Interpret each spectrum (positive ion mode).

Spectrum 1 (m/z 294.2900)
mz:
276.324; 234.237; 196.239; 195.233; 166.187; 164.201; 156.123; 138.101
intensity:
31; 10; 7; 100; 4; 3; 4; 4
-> The ion is C18H36N3+. A better scan would help confirm this. Much of the strong signal is not assigned to this ion. RT 5288 s.

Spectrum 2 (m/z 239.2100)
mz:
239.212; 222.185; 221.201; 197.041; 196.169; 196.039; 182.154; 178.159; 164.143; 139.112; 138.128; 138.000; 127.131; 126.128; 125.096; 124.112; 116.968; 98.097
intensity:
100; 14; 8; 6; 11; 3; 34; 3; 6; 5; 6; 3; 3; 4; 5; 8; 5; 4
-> C14H27N2O+; most likely C14H26N2O as [M+H]+. No structure assigned. RT 5291 s.
Peak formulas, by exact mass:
- 98.097: C6H12N+
- 124.112: C8H14N+
- 125.096: C8H13O+
- 126.128: C8H16N+
- 138.128: C9H16N+
- 139.112: C9H15O+
- 164.143: C11H18N+
- 178.159: C12H20N+
- 182.154: C11H20NO+
- 196.169: C12H22NO+
- 221.201: C14H25N2+
- 222.185: C14H24NO+
- 239.212: C14H27N2O+ (precursor)

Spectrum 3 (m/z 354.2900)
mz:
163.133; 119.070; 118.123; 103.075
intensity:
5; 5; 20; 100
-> Low-mass fragments fit 119.070 C5H11O3+, 118.123 C6H16NO+. RT 5299 s.

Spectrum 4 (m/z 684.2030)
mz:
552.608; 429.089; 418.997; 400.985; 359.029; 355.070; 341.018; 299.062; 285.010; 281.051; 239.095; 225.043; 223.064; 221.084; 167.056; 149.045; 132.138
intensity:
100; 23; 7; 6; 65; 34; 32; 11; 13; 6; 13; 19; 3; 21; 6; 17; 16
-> Likely siloxane background ion. RT 5301 s.

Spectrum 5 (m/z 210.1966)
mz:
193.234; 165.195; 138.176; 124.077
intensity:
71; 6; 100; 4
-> The ion is C12H24N3+. A better scan would help confirm this. Much of the strong signal is not assigned to this ion. RT 5310 s.

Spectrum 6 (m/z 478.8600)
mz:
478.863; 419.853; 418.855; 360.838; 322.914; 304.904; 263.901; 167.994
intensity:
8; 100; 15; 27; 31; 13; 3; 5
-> Likely inorganic or metal-containing ion. RT 5310 s.

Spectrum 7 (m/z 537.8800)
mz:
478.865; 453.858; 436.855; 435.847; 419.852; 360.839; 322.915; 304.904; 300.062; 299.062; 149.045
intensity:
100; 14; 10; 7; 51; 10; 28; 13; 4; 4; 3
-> Likely inorganic or metal-containing ion. RT 5314 s.

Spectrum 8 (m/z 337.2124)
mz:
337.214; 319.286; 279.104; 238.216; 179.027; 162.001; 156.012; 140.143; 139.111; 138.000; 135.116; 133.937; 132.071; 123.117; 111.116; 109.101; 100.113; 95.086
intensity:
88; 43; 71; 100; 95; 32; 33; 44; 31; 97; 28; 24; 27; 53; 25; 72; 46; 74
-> Low-mass fragments fit 140.143 C9H18N+, 135.116 C10H15+, 123.117 C9H15+, 111.116 C8H15+, 109.101 C8H13+, 100.113 C6H14N+, 95.086 C7H11+. RT 5320 s.

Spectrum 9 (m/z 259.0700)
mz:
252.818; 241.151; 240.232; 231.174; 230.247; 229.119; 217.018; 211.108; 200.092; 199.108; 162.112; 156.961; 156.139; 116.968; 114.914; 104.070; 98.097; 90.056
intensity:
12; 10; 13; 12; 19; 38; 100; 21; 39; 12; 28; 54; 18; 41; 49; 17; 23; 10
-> Low-mass fragments fit 104.070 C4H10NO2+, 90.056 C3H8NO2+. RT 5321 s.

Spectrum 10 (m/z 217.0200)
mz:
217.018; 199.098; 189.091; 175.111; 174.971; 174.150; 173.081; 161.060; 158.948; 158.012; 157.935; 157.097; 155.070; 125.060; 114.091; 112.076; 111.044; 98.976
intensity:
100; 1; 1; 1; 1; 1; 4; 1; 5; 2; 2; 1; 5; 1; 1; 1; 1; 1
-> No annotation. RT 5323 s.

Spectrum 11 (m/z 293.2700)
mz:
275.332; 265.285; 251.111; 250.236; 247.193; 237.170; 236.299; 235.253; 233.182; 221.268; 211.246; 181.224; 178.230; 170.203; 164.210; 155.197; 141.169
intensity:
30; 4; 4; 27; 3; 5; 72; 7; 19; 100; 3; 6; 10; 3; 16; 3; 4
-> The ion is C17H33N4+. A better scan would help confirm this. Much of the strong signal is not assigned to this ion. RT 5328 s.

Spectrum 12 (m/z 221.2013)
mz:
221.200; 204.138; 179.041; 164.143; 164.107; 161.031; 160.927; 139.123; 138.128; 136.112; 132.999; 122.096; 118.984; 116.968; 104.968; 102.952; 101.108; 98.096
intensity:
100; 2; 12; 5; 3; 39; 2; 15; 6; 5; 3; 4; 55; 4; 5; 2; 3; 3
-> Ion formula probably C14H25N2+. This ion alone may not settle the call. RT 5330 s.

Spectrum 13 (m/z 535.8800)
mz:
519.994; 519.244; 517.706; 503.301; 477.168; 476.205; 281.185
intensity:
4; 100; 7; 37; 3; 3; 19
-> Likely siloxane background ion. A better scan would help confirm this. RT 5338 s.

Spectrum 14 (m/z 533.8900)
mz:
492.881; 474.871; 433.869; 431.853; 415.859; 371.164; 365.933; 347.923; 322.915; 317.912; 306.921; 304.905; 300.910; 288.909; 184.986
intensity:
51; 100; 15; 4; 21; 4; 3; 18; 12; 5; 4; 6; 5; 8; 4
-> Likely inorganic or metal-containing ion. RT 5338 s.

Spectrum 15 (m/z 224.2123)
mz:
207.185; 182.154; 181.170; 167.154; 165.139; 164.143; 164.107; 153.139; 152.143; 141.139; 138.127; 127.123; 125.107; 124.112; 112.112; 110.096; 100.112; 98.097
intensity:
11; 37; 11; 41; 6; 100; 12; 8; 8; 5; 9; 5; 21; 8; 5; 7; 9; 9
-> C13H26N3+; most likely C13H25N3 as [M+H]+. No structure assigned. RT 5342 s.
Peak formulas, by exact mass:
- 98.097: C6H12N+
- 100.112: C6H14N+
- 110.096: C7H12N+
- 112.112: C7H14N+
- 124.112: C8H14N+
- 125.107: C7H13N2+
- 127.123: C7H15N2+
- 138.127: C9H16N+
- 141.139: C8H17N2+
- 152.143: C10H18N+
- 153.139: C9H17N2+
- 164.143: C11H18N+
- 165.139: C10H17N2+
- 167.154: C10H19N2+
- 181.170: C11H21N2+
- 207.185: C13H23N2+
Ranked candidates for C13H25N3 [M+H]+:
- CC(C)C1N2CC3(C)CN1CC(C)(C2)C3N: 11%
- something else: 89%

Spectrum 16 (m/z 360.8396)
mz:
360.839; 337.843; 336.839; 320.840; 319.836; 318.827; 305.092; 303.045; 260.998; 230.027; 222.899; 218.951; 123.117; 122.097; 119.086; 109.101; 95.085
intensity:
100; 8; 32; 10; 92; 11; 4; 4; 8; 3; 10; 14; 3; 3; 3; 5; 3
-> Likely inorganic or metal-containing ion. RT 5344 s.

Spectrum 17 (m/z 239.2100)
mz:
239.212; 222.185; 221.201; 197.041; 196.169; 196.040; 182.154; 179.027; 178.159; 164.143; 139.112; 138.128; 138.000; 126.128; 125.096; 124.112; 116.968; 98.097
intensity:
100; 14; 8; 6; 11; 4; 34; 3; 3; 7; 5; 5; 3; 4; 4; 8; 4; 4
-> C14H27N2O+; most likely C14H26N2O as [M+H]+. No structure assigned. RT 5356 s.
Peak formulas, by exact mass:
- 98.097: C6H12N+
- 124.112: C8H14N+
- 125.096: C8H13O+
- 126.128: C8H16N+
- 138.128: C9H16N+
- 139.112: C9H15O+
- 164.143: C11H18N+
- 178.159: C12H20N+
- 182.154: C11H20NO+
- 196.169: C12H22NO+
- 221.201: C14H25N2+
- 222.185: C14H24NO+
- 239.212: C14H27N2O+ (precursor)

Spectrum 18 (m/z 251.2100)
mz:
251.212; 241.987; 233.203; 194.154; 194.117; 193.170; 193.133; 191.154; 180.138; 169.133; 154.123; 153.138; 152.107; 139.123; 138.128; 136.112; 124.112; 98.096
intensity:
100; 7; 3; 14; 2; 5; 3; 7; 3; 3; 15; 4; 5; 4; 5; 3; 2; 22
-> Formula candidates: C15H27N2O+ (91% of fragment height). Top candidate: [M+H]+ of C15H26N2O. If C15H27N2O+: fragment formulas: 233.203 C15H25N2+, 194.154 C12H20NO+, 193.170 C12H21N2+, 193.133 C11H17N2O+, 191.154 C12H19N2+, 180.138 C11H18NO+, 169.133 C9H17N2O+, 154.123 C9H16NO+, 153.138 C9H17N2+, 152.107 C9H14NO+, 139.123 C8H15N2+, 138.128 C9H16N+, 136.112 C9H14N+, 124.112 C8H14N+, 98.096 C6H12N+. RT 5359 s.

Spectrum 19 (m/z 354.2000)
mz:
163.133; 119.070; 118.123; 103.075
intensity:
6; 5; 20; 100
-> Low-mass fragments fit 163.133 C8H19O3+, 119.070 C5H11O3+, 118.123 C6H16NO+. Formula candidates: C17H28N3O5+ (100% of fragment height). RT 5364 s.

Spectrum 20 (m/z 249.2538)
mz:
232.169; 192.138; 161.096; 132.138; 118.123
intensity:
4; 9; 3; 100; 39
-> Low-mass fragments fit 132.138 C7H18NO+, 118.123 C6H16NO+. RT 5373 s.

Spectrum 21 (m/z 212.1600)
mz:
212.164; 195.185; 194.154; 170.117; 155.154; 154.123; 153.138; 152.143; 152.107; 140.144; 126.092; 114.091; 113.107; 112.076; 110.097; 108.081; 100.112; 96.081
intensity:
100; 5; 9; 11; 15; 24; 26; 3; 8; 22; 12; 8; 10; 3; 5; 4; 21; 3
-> No annotation. RT 5373 s.

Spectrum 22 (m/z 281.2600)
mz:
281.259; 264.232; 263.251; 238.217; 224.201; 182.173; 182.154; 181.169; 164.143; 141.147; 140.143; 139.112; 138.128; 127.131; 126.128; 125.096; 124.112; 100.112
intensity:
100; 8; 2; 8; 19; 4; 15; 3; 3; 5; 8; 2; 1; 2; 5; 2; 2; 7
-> C17H33N2O+; most likely C17H32N2O as [M+H]+. No structure assigned. RT 5375 s.
Peak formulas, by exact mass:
- 100.112: C6H14N+
- 124.112: C8H14N+
- 125.096: C8H13O+
- 126.128: C8H16N+
- 138.128: C9H16N+
- 139.112: C9H15O+
- 140.143: C9H18N+
- 164.143: C11H18N+
- 181.169: C11H21N2+
- 182.154: C11H20NO+
- 224.201: C14H26NO+
- 238.217: C15H28NO+
- 264.232: C17H30NO+
- 281.259: C17H33N2O+ (precursor)

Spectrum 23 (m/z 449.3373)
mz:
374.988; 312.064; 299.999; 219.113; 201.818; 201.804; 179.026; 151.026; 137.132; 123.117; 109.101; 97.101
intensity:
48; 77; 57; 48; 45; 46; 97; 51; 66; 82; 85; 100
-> Ion formula probably C26H45N2O4+. A better scan would help confirm this. RT 5379 s.
Peak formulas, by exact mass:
- 97.101: C7H13+
- 109.101: C8H13+
- 123.117: C9H15+
- 137.132: C10H17+
- 151.026: C7H5NO3+•
- 219.113: C12H15N2O2+

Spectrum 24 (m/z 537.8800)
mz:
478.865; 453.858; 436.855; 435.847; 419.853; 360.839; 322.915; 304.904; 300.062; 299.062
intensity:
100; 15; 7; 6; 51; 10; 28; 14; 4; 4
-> Likely inorganic or metal-containing ion. RT 5380 s.

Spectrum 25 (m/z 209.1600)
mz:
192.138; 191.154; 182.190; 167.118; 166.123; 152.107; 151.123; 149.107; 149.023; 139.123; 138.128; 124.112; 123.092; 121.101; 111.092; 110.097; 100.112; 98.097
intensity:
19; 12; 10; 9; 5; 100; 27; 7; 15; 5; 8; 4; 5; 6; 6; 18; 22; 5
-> No annotation. RT 5381 s.

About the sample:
Organism or sample type: Homo sapiens
Mass spectrometer: LTQ Orbitrap Velos
Sample: treatment: mock infection; material: primary human airway epithelial cells; time: 24 h; method: lipidomics LC-MS/MS positive mode, HSS T3 column, LTQ Orbitrap Velos
Dataset: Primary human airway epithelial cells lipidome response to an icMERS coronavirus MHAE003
